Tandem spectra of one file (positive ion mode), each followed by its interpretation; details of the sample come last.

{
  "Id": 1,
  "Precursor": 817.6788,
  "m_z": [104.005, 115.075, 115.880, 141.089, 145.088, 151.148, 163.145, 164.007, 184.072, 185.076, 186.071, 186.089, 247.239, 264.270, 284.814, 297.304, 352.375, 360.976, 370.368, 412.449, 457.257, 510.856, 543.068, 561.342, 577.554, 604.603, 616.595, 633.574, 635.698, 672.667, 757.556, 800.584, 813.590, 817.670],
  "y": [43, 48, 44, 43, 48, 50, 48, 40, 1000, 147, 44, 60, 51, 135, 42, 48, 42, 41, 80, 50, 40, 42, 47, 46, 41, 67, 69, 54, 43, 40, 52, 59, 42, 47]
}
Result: A weak lead: PC O-38:2, C46H90NO7P, [M+NH4]+. tR 583 s.
Annotated peaks: 672.667 C45H86NO2+; 604.603 C40H78NO2+; 412.449 C27H58NO+; 370.368 C23H48NO2+; 264.270 C18H34N+; 247.239 C13H31N2O2+; 186.089 C5H17NO4P+; 184.072 C5H15NO4P+; 163.145 C7H19N2O2+; 151.148 C11H19+; 115.075 C6H11O2+

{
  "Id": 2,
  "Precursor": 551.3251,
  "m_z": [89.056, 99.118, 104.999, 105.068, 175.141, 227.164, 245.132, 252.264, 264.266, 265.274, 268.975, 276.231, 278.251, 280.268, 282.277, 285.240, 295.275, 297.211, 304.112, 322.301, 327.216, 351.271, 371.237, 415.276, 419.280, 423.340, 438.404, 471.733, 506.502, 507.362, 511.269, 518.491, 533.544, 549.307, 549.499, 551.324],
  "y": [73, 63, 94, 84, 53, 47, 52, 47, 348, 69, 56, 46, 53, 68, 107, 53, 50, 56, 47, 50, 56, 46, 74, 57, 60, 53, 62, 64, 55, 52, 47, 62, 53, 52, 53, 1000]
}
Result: Mass differences fit C5H8O4 to 419.280. By mass alone: 99.118 C7H15+. No formula scored well. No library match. tR 584 s.

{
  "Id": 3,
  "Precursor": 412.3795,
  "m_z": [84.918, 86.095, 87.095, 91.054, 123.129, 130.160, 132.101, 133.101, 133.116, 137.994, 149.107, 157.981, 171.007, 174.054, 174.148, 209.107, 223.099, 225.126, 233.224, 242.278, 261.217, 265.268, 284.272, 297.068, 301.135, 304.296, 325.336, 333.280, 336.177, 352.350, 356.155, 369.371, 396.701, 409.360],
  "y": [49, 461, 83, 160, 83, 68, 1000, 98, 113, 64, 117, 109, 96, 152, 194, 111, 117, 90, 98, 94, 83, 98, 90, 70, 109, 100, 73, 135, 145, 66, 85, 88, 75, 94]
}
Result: C25H50NO3+; most likely C25H49NO3 as [M+H]+. No structure assigned. tR 594 s.

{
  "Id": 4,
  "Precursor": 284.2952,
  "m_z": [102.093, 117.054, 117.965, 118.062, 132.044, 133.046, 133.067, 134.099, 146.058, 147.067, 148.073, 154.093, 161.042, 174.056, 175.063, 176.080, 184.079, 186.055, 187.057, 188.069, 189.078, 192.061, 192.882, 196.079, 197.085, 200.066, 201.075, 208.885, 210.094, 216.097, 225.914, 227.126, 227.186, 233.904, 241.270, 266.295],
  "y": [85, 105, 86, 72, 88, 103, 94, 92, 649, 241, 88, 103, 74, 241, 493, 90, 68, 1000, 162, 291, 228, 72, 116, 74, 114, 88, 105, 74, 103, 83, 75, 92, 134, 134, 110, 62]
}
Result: Best ion formula, uncertain: C18H38NO+. Some main peaks are unassigned, so the spectrum may be mixed. tR 601 s.

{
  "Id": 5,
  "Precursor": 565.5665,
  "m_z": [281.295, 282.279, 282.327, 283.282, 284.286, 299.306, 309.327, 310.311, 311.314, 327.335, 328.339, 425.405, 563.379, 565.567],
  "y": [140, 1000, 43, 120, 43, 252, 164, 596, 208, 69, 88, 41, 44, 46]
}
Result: [M+H]+ of C36H72N2O2; probably N-[2-(hexadecanoylamino)ethyl]octadecanamide, CCCCCCCCCCCCCCCCCC(=O)NCCNC(=O)CCCCCCCCCCCCCCC or a near isomer. Class: Fatty Acyls. tR 610 s.
Annotated peaks: 565.567 precursor; 327.335 C20H43N2O+; 310.311 C20H40NO+; 309.327 C20H41N2+; 299.306 C18H39N2O+; 282.279 C18H36NO+; 281.295 C18H37N2+
Candidates for C36H72N2O2 [M+H]+, with the chance of each: N-[2-(hexadecanoylamino)ethyl]octadecanamide, CCCCCCCCCCCCCCCCCC(=O)NCCNC(=O)CCCCCCCCCCCCCCC, p=75%; not listed, p=25%

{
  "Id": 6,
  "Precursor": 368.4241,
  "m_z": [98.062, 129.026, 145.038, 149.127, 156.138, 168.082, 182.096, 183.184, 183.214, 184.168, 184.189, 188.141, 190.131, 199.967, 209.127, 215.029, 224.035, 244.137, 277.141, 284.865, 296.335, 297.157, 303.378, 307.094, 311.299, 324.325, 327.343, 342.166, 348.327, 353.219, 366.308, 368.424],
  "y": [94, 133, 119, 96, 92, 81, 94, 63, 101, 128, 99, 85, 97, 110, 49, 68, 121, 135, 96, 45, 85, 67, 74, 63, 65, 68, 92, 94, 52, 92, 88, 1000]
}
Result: Best ion formula, uncertain: C25H54N+. This scan alone may not settle the call. tR 613 s.

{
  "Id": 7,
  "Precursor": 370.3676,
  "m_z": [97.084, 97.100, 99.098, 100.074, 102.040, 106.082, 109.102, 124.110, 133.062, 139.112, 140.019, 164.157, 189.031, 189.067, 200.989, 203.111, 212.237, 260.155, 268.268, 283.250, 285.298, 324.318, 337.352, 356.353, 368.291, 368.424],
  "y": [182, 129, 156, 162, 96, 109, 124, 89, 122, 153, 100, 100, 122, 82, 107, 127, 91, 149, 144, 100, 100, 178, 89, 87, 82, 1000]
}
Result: Best ion formula, uncertain: C23H48NO2+. Some main peaks are unassigned, so the spectrum may be mixed. tR 620 s.

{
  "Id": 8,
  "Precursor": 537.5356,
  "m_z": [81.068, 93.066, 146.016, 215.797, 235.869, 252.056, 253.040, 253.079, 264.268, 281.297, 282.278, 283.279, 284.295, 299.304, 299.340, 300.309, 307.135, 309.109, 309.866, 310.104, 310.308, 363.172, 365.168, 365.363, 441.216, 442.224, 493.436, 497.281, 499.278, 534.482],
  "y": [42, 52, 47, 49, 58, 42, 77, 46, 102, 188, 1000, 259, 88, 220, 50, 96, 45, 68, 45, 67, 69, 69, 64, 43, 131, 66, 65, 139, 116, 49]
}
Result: C34H69N2O2+; most likely C34H68N2O2 as [M+H]+. No structure assigned. tR 620 s.
Annotated peaks: 310.308 C20H40NO+; 299.340 C19H43N2+; 299.304 C18H39N2O+; 284.295 C18H38NO+; 282.278 C18H36NO+; 281.297 C18H37N2+; 264.268 C18H34N+; 93.066 C2H9N2O2+
Candidates for C34H68N2O2 [M+H]+, with the chance of each: N-[2-(hexadecanoylamino)ethyl]hexadecanamide, CCCCCCCCCCCCCCCC(=O)NCCNC(=O)CCCCCCCCCCCCCCC, p=38%; 2-hexyl-N-[2-(2-hexyldecanoylamino)ethyl]decanamide, CCCCCCCCC(CCCCCC)C(=O)NCCNC(=O)C(CCCCCC)CCCCCCCC, p=3%; not listed, p=59%

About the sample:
Species named by the depositors: Homo sapiens
Instrument: maXis
Preparation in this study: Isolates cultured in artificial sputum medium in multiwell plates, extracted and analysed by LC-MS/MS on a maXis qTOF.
Medium: artificial sputum medium
Material: culture
Title: CF Strains ASM Media
Keywords: Cystic Fibrosis, isolates, pathogen
